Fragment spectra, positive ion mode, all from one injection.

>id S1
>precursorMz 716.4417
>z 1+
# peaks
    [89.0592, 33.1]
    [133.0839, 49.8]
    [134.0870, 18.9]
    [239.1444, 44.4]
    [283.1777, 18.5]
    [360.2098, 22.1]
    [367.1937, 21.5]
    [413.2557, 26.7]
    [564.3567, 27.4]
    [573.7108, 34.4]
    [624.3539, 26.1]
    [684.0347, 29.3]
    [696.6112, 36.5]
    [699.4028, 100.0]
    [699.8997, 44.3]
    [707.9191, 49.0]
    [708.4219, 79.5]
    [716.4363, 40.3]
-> Low-mass fragments fit 89.0592 C4H9O2+. It comes off at 0.7 min.

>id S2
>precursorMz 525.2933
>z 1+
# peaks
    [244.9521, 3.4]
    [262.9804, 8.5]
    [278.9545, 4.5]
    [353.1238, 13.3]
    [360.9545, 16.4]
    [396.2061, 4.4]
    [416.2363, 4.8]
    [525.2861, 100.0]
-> Best ion formula, uncertain: C22H46NaO12+. This ion alone may not settle the call. It comes off at 0.7 min.

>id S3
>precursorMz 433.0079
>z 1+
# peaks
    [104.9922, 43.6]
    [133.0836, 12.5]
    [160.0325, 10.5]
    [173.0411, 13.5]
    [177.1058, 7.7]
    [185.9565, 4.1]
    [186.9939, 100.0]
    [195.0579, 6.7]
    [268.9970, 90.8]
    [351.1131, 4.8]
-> Likely salt cluster ion: C10H15O10Na6+. It comes off at 0.8 min.

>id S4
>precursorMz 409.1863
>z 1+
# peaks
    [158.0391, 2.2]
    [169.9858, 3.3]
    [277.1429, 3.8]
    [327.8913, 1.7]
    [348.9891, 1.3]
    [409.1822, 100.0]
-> Best ion formula, uncertain: C16H34KO9+. This ion alone may not settle the call. It comes off at 0.8 min.

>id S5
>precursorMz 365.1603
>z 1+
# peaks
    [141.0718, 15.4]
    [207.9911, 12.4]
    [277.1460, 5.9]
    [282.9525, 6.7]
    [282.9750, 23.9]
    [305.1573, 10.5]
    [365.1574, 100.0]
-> Best ion formula, uncertain: C14H30KO8+. This ion alone may not settle the call. It comes off at 0.8 min.

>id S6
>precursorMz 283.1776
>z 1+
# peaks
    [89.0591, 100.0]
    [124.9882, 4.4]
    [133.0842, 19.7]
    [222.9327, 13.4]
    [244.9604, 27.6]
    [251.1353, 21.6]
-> [M+H]+ of C12H26O7; best candidate, uncertain: Hexaethylene glycol, OCCOCCOCCOCCOCCOCCO. Class: Organooxygen compounds. It comes off at 0.8 min.
Possible structures for C12H26O7 [M+H]+ (probability): Hexaethylene glycol, OCCOCCOCCOCCOCCOCCO: 64%; something else: 36%
Peak formulas, by exact mass: 89.0591: C4H9O2+ (C8H18O5 lost)

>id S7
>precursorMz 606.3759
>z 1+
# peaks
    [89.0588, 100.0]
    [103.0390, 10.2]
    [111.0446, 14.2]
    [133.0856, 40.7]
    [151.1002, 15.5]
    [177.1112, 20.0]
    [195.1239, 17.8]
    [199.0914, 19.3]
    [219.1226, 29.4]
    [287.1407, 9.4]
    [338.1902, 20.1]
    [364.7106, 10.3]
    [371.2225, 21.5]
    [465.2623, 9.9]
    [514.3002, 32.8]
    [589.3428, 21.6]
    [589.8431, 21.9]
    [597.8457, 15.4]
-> Precursor loses NH3 to 589.3428. Low-mass fragments fit 111.0446 C6H7O2+, 103.0390 C4H7O3+, 89.0588 C4H9O2+. It comes off at 0.9 min.

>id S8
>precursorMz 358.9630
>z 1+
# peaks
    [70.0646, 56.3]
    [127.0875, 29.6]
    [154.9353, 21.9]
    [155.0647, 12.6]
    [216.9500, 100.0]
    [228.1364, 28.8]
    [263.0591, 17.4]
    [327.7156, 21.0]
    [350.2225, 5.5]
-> Low-mass fragments fit 127.0875 C6H11N2O+, 70.0646 C4H8N+. It comes off at 1.1 min.

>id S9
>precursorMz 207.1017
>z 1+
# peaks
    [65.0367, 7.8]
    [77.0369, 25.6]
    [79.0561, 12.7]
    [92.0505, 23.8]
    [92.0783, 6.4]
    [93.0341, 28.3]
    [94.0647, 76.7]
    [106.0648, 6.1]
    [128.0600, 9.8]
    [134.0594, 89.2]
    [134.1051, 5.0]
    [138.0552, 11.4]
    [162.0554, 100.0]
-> Low-mass fragments fit 138.0552 C7H8NO2+, 93.0341 C6H5O+. It comes off at 1.4 min.

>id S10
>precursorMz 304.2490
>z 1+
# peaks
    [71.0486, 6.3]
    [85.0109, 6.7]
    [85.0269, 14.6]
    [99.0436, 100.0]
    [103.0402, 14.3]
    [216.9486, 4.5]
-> Candidate ion formulas, none certain: C16H34NO4+, score 0.10. It comes off at 1.7 min.

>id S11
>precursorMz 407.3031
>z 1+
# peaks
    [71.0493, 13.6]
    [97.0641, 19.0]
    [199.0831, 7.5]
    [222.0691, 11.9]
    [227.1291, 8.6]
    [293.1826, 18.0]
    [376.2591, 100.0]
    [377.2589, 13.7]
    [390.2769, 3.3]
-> Precursor loses CH5N to 376.2591. Candidate ion formulas, none certain: C22H39N4O3+, score 0.24. It comes off at 2.5 min.

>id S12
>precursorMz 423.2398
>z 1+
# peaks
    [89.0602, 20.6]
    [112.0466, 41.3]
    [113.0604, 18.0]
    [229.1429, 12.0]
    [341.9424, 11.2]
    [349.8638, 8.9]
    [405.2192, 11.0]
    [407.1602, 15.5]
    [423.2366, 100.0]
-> Low-mass fragments fit 113.0604 C6H9O2+, 89.0602 C4H9O2+. It comes off at 2.6 min.

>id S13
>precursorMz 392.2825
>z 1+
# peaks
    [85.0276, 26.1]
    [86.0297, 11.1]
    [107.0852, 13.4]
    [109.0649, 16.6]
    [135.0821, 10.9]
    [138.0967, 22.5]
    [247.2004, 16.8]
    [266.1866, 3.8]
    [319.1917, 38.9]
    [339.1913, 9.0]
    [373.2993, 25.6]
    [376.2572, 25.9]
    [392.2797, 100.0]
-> Low-mass fragments fit 107.0852 C8H11+, 85.0276 C4H5O2+. It comes off at 2.7 min.

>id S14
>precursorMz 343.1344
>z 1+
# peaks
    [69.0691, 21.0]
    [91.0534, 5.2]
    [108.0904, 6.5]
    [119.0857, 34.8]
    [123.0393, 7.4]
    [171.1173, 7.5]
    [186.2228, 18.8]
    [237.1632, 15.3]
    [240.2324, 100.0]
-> Low-mass fragments fit 171.1173 C13H15+, 119.0857 C9H11+, 91.0534 C7H7+, 69.0691 C5H9+. It comes off at 2.9 min.

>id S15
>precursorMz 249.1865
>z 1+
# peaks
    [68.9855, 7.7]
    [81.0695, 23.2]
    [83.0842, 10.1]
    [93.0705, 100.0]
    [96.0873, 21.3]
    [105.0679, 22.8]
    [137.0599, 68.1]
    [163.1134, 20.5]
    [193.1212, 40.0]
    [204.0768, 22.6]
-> Ion C16H25O2+, likely [M+H]+ of C16H24O2; structure open. It comes off at 3.0 min.
Peak formulas, by exact mass: 81.0695: C6H9+ (C10H16O2 lost); 93.0705: C7H9+ (C9H16O2 lost); 137.0599: C8H9O2+ (C8H16 lost); 193.1212: C12H17O2+ (C4H8 lost)

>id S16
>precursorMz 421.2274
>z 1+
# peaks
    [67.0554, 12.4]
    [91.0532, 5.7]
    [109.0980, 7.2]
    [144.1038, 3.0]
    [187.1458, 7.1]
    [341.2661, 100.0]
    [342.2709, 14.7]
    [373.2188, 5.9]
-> [M+Na]+ of C18H38O7S; probably 2-[2-(2-dodecoxyethoxy)ethoxy]ethyl hydrogen sulfate, CCCCCCCCCCCCOCCOCCOCCOS(=O)(=O)O or a near isomer. It comes off at 3.0 min.
Possible structures for C18H38O7S [M+Na]+ (probability): 2-[2-(2-dodecoxyethoxy)ethoxy]ethyl hydrogen sulfate, CCCCCCCCCCCCOCCOCCOCCOS(=O)(=O)O: 70%; something else: 30%
Peak formulas, by exact mass: 91.0532: C7H7+; 341.2661: C18H38NaO4+ (SO3 lost); 373.2188: C17H34NaO7+ (CH4S lost)

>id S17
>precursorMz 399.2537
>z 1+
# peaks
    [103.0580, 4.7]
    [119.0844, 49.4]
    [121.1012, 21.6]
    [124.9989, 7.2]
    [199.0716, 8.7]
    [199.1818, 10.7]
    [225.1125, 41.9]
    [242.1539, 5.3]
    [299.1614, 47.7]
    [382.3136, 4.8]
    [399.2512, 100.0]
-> [M+H]+ of C18H39O7P; a weak lead is Tri(butoxyethyl)phosphate, CCCCOCCOP(=O)(OCCOCCCC)OCCOCCCC or something close to it. It comes off at 3.1 min.
Possible structures for C18H39O7P [M+H]+ (probability): Tri(butoxyethyl)phosphate, CCCCOC(C)OP(=O)(OC(C)OCCCC)OC(C)OCCCC: 36%; something else: 64%
Peak formulas, by exact mass: 119.0844: C9H11+; 121.1012: C9H13+; 124.9989: C2H6O4P+; 199.0716: C6H16O5P+; 299.1614: C12H28O6P+ (C6H12O lost); 399.2512: precursor

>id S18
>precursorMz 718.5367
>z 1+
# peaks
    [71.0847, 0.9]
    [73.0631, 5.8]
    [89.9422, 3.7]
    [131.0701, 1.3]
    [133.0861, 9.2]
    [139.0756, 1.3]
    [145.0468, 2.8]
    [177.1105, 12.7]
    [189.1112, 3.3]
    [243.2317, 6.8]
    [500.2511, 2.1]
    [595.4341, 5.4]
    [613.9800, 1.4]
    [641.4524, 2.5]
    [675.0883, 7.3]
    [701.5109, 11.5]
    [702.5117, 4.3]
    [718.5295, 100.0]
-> Low-mass fragments fit 133.0861 C6H13O3+, 71.0847 C5H11+. It comes off at 3.2 min.

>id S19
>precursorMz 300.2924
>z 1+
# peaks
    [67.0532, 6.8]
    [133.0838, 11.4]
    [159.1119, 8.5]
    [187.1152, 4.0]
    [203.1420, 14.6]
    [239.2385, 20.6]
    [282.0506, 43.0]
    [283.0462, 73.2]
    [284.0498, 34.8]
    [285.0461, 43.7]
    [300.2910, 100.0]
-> Composition C18H38NO2+; not identified further. Some main peaks are unassigned, so the spectrum may be mixed. It comes off at 3.2 min.

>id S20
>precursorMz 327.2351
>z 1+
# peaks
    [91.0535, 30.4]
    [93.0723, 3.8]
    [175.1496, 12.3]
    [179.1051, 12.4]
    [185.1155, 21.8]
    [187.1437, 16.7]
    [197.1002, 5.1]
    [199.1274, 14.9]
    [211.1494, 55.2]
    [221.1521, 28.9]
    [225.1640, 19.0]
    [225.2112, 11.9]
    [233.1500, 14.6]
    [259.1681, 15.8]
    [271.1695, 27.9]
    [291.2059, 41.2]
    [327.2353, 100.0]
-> Precursor loses C4H8 to 271.1695, C5H8 to 259.1681. Low-mass fragments fit 91.0535 C7H7+. It comes off at 3.3 min.

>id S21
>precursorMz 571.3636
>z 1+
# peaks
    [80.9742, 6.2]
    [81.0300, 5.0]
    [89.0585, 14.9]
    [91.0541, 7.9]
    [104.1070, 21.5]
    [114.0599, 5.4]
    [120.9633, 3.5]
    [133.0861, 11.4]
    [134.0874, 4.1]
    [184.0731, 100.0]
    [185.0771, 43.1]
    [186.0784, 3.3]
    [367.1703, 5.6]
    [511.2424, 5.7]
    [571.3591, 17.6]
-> Low-mass fragments fit 104.1070 C5H14NO+, 91.0541 C7H7+, 89.0585 C4H9O2+. It comes off at 3.5 min.

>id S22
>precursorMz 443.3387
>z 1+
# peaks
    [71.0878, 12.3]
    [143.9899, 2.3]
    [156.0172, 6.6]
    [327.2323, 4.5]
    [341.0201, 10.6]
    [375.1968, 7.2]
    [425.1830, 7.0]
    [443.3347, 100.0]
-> Composition C23H48NaO6+; not identified further. This ion alone may not settle the call. It comes off at 3.5 min.

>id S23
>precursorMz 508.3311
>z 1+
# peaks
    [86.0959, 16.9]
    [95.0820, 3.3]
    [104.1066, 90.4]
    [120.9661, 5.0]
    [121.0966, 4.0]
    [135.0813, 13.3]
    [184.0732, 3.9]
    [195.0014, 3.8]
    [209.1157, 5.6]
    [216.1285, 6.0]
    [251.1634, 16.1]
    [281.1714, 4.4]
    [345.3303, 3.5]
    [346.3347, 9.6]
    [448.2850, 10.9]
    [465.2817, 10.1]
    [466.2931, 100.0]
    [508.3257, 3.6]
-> Best ion formula, uncertain: C28H46NO7+. This spectrum alone may not be enough to confirm it. It comes off at 3.9 min.
Peak formulas, by exact mass: 135.0813: C9H11O+; 209.1157: C12H17O3+; 251.1634: C15H23O3+; 465.2817: C26H41O7+ (C2H5N lost); 466.2931: C26H42O7+•; 508.3257: precursor

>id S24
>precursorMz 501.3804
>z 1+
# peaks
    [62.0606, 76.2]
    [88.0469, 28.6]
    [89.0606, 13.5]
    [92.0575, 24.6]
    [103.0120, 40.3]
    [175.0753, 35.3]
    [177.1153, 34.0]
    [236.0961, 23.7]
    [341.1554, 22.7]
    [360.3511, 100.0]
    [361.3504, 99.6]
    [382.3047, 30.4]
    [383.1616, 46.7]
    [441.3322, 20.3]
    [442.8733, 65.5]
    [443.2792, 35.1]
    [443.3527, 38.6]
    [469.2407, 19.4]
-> Low-mass fragments fit 89.0606 C4H9O2+, 62.0606 C2H8NO+. It comes off at 4.0 min.

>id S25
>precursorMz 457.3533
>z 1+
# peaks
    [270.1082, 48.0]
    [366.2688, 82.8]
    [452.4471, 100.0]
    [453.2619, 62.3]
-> Composition C24H50NaO6+; not identified further. This ion alone may not settle the call. It comes off at 4.0 min.

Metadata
Instrument: 6560 Q-TOF LC/MS
Study design: Untargeted LC-HRMS lipidomics platform applied to zebrafish liver tissue.
Run type: pooled QC
Dataset: Lipidomics of zebrafish liver tissues
Accession: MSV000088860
